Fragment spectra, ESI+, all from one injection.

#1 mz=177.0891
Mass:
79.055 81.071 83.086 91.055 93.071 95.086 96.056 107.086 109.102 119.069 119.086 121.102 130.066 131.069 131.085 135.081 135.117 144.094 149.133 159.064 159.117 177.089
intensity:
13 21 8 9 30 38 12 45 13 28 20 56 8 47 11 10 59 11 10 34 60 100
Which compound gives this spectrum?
Likely formula C9H14O2 ([M+Na]+, ion C9H14NaO2+). Another ion of the same compound would help confirm this. Confidence 0.91. RT = 4.5 min.
Assigned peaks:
- m/z 177.089 C9H14NaO2+ (precursor)
- m/z 135.081 C9H11O+ loss of H3NaO
- m/z 119.086 C9H11+ loss of H3NaO2
- m/z 109.102 C8H13+ loss of CHNaO2
- m/z 107.086 C8H11+ loss of CH3NaO2
- m/z 95.086 C7H11+ loss of C2H3NaO2
- m/z 93.071 C7H9+ loss of C2H5NaO2
- m/z 91.055 C7H7+ loss of C2H7NaO2
- m/z 83.086 C6H11+ loss of C3H3NaO2
- m/z 81.071 C6H9+ loss of C3H5NaO2
- m/z 79.055 C6H7+ loss of C3H7NaO2

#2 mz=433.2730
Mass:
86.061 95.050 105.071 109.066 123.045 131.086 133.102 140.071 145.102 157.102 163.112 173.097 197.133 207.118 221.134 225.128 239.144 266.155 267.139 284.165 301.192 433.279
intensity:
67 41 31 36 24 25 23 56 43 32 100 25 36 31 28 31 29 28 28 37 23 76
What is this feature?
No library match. Tentative formulas, best first: C24H37N2O5+, score 0.12. Fragments with one fitting formula: 163.112 C11H15O+, 157.102 C12H13+, 145.102 C11H13+, 140.071 C7H10NO2+, 133.102 C10H13+, 131.086 C10H11+, 123.045 C7H7O2+, 109.066 C7H9O+, 105.071 C8H9+, 95.050 C6H7O+, 86.061 C4H8NO+. RT = 4.5 min

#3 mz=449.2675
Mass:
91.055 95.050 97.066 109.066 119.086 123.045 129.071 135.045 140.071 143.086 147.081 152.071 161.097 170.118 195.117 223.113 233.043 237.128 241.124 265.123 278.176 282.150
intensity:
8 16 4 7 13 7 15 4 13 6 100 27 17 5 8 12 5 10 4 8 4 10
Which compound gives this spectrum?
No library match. Tentative formulas, best first: C24H37N2O6+, score 0.09. Fragments with one fitting formula: 170.118 C9H16NO2+, 152.071 C8H10NO2+, 143.086 C11H11+, 140.071 C7H10NO2+, 129.071 C10H9+, 123.045 C7H7O2+, 119.086 C9H11+, 109.066 C7H9O+, 95.050 C6H7O+, 91.055 C7H7+. RT = 4.5 min

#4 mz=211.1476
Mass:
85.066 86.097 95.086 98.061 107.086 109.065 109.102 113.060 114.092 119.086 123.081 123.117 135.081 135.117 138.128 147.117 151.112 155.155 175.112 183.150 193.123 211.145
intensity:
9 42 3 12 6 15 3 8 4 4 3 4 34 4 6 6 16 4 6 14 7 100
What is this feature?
Tentative composition C11H19N2O2+. Confidence 0.87. RT = 4.5 min.
Assigned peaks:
- m/z 211.145 C11H19N2O2+ (precursor)
- m/z 183.150 C10H19N2O+ loss of CO
- m/z 155.155 C9H19N2+ loss of C2O2
- m/z 151.112 C10H15O+ loss of CH4N2O
- m/z 138.128 C9H16N+ loss of C2H3NO2
- m/z 135.117 C10H15+ loss of CH4N2O2
- m/z 135.081 C9H11O+ loss of C2H8N2O
- m/z 123.117 C9H15+ loss of C2H4N2O2
- m/z 123.081 C8H11O+ loss of C3H8N2O
- m/z 119.086 C9H11+ loss of C2H8N2O2
- m/z 114.092 C6H12NO+ loss of C5H7NO
- m/z 113.060 C6H9O2+ loss of C5H10N2
- m/z 109.102 C8H13+ loss of C3H6N2O2
- m/z 109.065 C7H9O+ loss of C4H10N2O
- m/z 107.086 C8H11+ loss of C3H8N2O2
- m/z 98.061 C5H8NO+ loss of C6H11NO
- m/z 95.086 C7H11+ loss of C4H8N2O2
- m/z 86.097 C5H12N+ loss of C6H7NO2
- m/z 85.066 C5H9O+ loss of C6H10N2O

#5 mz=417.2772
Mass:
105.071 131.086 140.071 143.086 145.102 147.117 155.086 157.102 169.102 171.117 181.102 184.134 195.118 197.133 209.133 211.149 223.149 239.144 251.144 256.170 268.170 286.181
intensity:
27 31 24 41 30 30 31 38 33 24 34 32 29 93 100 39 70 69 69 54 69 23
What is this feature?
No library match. Tentative formulas, best first: C24H37N2O4+, score 0.49. Fragments with one fitting formula: 171.117 C13H15+, 169.102 C13H13+, 157.102 C12H13+, 155.086 C12H11+, 147.117 C11H15+, 145.102 C11H13+, 143.086 C11H11+, 140.071 C7H10NO2+, 131.086 C10H11+, 105.071 C8H9+. RT = 4.6 min

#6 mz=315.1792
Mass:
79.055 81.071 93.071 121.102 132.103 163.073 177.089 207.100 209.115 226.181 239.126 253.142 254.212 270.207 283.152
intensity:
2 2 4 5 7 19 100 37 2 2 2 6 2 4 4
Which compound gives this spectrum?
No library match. No confident formula. Fragments with one fitting formula: 132.103 C6H14NO2+, 121.102 C9H13+. RT = 4.6 min

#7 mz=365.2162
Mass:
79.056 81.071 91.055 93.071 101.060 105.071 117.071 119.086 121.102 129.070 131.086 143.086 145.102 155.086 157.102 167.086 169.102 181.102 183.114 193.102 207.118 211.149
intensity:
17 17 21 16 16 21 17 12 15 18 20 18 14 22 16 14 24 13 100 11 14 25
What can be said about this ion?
Possibly a dimer of the ion at 183.114. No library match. No confident formula. Fragments with one fitting formula: 157.102 C12H13+, 155.086 C12H11+, 145.102 C11H13+, 143.086 C11H11+, 131.086 C10H11+, 129.070 C10H9+, 121.102 C9H13+, 119.086 C9H11+, 117.071 C9H9+, 105.071 C8H9+, 101.060 C5H9O2+, 93.071 C7H9+, 91.055 C7H7+, 81.071 C6H9+. Commonly read as 91.055 (benzyl or tropylium), though other structures fit. RT = 4.6 min

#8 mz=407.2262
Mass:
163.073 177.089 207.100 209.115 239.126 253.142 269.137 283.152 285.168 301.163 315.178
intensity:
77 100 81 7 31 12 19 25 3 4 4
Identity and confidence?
Likely formula C15H30N6O7 ([M+H]+, ion C15H31N6O7+). Confidence 0.75. RT = 4.6 min.
Chance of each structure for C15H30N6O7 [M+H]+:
- COCOCN(COC)c1nc(N(CO)COC)nc(N(COC)COC)n1: 0.49
- none of these: 0.51
Assigned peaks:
- m/z 315.178 C12H23N6O4+ loss of C3H8O3
- m/z 301.163 C11H21N6O4+ loss of C4H10O3
- m/z 283.152 C10H23N2O7+ loss of C5H8N4
- m/z 269.137 C9H21N2O7+ loss of C6H10N4
- m/z 253.142 C9H21N2O6+ loss of C6H10N4O
- m/z 239.126 C8H19N2O6+ loss of C7H12N4O
- m/z 209.115 C8H13N6O+ loss of C7H18O6
- m/z 207.100 C8H11N6O+
- m/z 177.089 C7H9N6+
- m/z 163.073 C6H7N6+

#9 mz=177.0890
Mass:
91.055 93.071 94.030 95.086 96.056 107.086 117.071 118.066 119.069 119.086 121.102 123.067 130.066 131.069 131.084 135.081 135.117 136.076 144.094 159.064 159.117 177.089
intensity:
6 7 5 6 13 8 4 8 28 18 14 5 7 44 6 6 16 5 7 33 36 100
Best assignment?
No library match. No confident formula. Precursor loses CH2O2 to 131.084. Fragments with one fitting formula: 135.081 C9H11O+, 130.066 C9H8N+, 123.067 C5H7N4+, 121.102 C9H13+, 118.066 C8H8N+, 107.086 C8H11+, 95.086 C7H11+, 93.071 C7H9+. RT = 4.6 min

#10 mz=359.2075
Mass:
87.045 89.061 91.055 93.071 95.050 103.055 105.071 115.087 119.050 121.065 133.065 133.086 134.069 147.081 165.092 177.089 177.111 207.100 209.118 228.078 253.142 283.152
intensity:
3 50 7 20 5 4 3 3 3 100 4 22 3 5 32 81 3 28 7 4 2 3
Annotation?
Tentatively OCCOCCOCCOCCOCCOCCOc1ccccc1 (C18H30O7, [M+H]+). Confidence 0.64. RT = 4.7 min.
Chance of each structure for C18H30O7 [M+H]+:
- OCCOCCOCCOCCOCCOCCOc1ccccc1: 0.64
- none of these: 0.36
Assigned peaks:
- m/z 209.118 C12H17O3+ loss of C6H14O4
- m/z 165.092 C10H13O2+ loss of C8H18O5
- m/z 147.081 C10H11O+
- m/z 133.086 C6H13O3+
- m/z 121.065 C8H9O+
- m/z 95.050 C6H7O+
- m/z 93.071 C7H9+
- m/z 91.055 C7H7+
- m/z 89.061 C4H9O2+

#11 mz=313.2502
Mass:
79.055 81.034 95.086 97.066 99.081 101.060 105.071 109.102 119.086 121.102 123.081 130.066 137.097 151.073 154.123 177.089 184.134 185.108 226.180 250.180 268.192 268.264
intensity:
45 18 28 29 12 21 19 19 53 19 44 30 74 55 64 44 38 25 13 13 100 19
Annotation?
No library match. Tentative formulas, best first: C17H33N2O3+, score 0.48. Precursor loses C2H7N to 268.192. Fragments with one fitting formula: 154.123 C9H16NO+, 137.097 C9H13O+, 123.081 C8H11O+, 121.102 C9H13+, 119.086 C9H11+, 109.102 C8H13+, 105.071 C8H9+, 101.060 C5H9O2+, 99.081 C6H11O+, 97.066 C6H9O+, 95.086 C7H11+, 81.034 C5H5O+, 79.055 C6H7+. RT = 4.7 min

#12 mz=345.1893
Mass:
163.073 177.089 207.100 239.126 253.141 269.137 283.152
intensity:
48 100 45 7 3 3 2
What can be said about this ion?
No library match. Tentative formulas, best first: C15H30NaO7+, score 0.30. RT = 4.7 min

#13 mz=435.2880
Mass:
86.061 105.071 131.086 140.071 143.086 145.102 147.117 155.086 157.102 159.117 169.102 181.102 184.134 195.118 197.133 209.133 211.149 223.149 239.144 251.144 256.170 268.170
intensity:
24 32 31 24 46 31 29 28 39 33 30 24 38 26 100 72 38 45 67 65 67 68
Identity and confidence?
Tentative composition C24H39N2O5+. Another ion of the same compound would help confirm this. Confidence 0.56. RT = 4.7 min.
Assigned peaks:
- m/z 256.170 C17H22NO+ loss of C7H17NO4
- m/z 239.144 C17H19O+ loss of C7H20N2O4
- m/z 223.149 C17H19+
- m/z 211.149 C16H19+
- m/z 209.133 C16H17+
- m/z 197.133 C15H17+
- m/z 195.118 C15H15+
- m/z 184.134 C10H18NO2+
- m/z 181.102 C14H13+
- m/z 169.102 C13H13+
- m/z 159.117 C12H15+
- m/z 157.102 C12H13+
- m/z 155.086 C12H11+
- m/z 147.117 C11H15+
- m/z 145.102 C11H13+
- m/z 143.086 C11H11+
- m/z 140.071 C7H10NO2+
- m/z 131.086 C10H11+
- m/z 105.071 C8H9+
- m/z 86.061 C4H8NO+

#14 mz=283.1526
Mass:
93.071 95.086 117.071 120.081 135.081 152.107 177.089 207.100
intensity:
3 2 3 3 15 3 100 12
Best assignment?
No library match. Tentative formulas, best first: C13H24NaO5+, score 0.10. Fragments with one fitting formula: 135.081 C9H11O+. RT = 4.8 min

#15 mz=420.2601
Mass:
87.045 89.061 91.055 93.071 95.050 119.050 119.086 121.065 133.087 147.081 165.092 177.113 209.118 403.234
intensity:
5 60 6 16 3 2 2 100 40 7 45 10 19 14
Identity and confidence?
Likely OCCOCCOCCOCCOCCOCCOCCOc1ccccc1 (C20H34O8, [M+NH4]+). Class: Phenol ethers. Confidence 0.78. RT = 4.8 min.
Chance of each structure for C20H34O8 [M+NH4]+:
- OCCOCCOCCOCCOCCOCCOCCOc1ccccc1: 0.78
- none of these: 0.22
Assigned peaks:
- m/z 403.234 C20H35O8+ loss of NH3
- m/z 209.118 C12H17O3+ (piece *CCOCCOCCOc1ccccc1)
- m/z 177.113 C8H17O4+ (piece *CCOCCOCCOCCO)
- m/z 165.092 C10H13O2+ (piece *CCOCCOc1ccccc1)
- m/z 147.081 C10H11O+
- m/z 133.087 C6H13O3+ (piece *CCOCCOCCO)
- m/z 121.065 C8H9O+ (piece *CCOc1ccccc1)
- m/z 93.071 C7H9+
- m/z 91.055 C7H7+
- m/z 89.061 C4H9O2+ (piece *CCOCCO)
- m/z 87.045 C4H7O2+

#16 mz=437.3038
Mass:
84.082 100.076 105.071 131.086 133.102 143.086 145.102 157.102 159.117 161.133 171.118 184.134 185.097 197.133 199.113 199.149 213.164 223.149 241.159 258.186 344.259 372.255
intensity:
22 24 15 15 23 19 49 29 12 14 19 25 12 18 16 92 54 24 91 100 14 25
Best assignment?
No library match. Tentative formulas, best first: C24H41N2O5+, score 0.35. Fragments with one fitting formula: 171.118 C13H15+, 161.133 C12H17+, 159.117 C12H15+, 157.102 C12H13+, 145.102 C11H13+, 143.086 C11H11+, 133.102 C10H13+, 131.086 C10H11+, 105.071 C8H9+, 100.076 C5H10NO+, 84.082 C5H10N+. Commonly read as 84.082 (lysine or pipecolate immonium), though other structures fit. RT = 4.8 min

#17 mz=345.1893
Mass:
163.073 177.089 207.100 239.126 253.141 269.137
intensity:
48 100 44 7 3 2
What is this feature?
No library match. Tentative formulas, best first: C15H30NaO7+, score 0.26. RT = 4.8 min

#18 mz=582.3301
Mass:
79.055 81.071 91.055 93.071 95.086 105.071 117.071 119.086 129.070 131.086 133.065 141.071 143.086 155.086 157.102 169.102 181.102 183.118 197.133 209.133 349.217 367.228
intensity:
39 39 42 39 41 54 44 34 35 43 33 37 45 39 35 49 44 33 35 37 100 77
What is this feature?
Tentative composition C30H48NO10+. Confidence 0.83. RT = 4.9 min.
Assigned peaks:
- m/z 209.133 C16H17+
- m/z 197.133 C15H17+
- m/z 183.118 C14H15+
- m/z 181.102 C14H13+
- m/z 169.102 C13H13+
- m/z 157.102 C12H13+
- m/z 155.086 C12H11+
- m/z 143.086 C11H11+
- m/z 141.071 C11H9+
- m/z 133.065 C9H9O+
- m/z 131.086 C10H11+
- m/z 129.070 C10H9+
- m/z 119.086 C9H11+
- m/z 117.071 C9H9+
- m/z 105.071 C8H9+
- m/z 95.086 C7H11+
- m/z 93.071 C7H9+
- m/z 91.055 C7H7+
- m/z 81.071 C6H9+
- m/z 79.055 C6H7+

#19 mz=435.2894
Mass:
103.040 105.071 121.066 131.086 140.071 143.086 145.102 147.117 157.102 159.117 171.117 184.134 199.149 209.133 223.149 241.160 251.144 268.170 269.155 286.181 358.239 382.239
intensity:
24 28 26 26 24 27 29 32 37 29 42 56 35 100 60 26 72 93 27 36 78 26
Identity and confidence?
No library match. No confident formula. Fragments with one fitting formula: 171.117 C13H15+, 159.117 C12H15+, 157.102 C12H13+, 147.117 C11H15+, 145.102 C11H13+, 143.086 C11H11+, 140.071 C7H10NO2+, 131.086 C10H11+, 121.066 C8H9O+, 105.071 C8H9+, 103.040 C4H7O3+. RT = 4.9 min

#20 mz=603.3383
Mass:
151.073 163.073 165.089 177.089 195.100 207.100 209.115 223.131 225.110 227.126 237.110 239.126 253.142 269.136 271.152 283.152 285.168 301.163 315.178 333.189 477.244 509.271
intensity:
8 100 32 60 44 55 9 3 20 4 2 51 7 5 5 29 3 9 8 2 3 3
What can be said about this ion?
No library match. Tentative formulas, best first: C28H52NaO12+, score 0.10. RT = 4.9 min

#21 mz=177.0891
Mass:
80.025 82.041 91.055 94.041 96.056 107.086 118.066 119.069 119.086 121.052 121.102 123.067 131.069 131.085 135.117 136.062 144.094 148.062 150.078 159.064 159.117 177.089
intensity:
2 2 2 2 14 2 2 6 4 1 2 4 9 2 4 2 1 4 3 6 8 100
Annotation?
Composition C7H9N6+; not identified further. May be an in-source fragment. RT = 4.9 min

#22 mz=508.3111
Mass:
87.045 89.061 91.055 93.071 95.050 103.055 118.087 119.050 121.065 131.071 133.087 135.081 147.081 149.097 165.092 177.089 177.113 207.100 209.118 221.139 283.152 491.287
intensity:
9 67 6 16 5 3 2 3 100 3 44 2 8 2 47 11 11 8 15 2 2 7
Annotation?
Likely OCCOCCOCCOCCOCCOCCOCCOCCOCCOc1ccccc1 (C24H42O10, [M+NH4]+). Confidence 0.76. RT = 4.9 min.
Chance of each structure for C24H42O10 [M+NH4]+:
- OCCOCCOCCOCCOCCOCCOCCOCCOCCOc1ccccc1: 0.76
- none of these: 0.24
Assigned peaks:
- m/z 491.287 C24H43O10+ loss of NH3
- m/z 209.118 C12H17O3+ (piece *CCOCCOCCOc1ccccc1)
- m/z 177.113 C8H17O4+ (piece *CCOCCOCCOCCO)
- m/z 165.092 C10H13O2+ (piece *CCOCCOc1ccccc1)
- m/z 147.081 C10H11O+
- m/z 133.087 C6H13O3+ (piece *CCOCCOCCO)
- m/z 121.065 C8H9O+ (piece *CCOc1ccccc1)
- m/z 95.050 C6H7O+ (piece *Oc1ccccc1)
- m/z 93.071 C7H9+
- m/z 91.055 C7H7+
- m/z 89.061 C4H9O2+ (piece *CCOCCO)
- m/z 87.045 C4H7O2+

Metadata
Listed for the study as a whole: Epicoccum, Bacillus
Acquired on: Q Exactive
Preparation in this study: Crude extracts of 1 L cultures grown for 1 week; analysed on a Q Exactive mass spectrometer.
Material: crude extract of culture
Time: 1 week
Study: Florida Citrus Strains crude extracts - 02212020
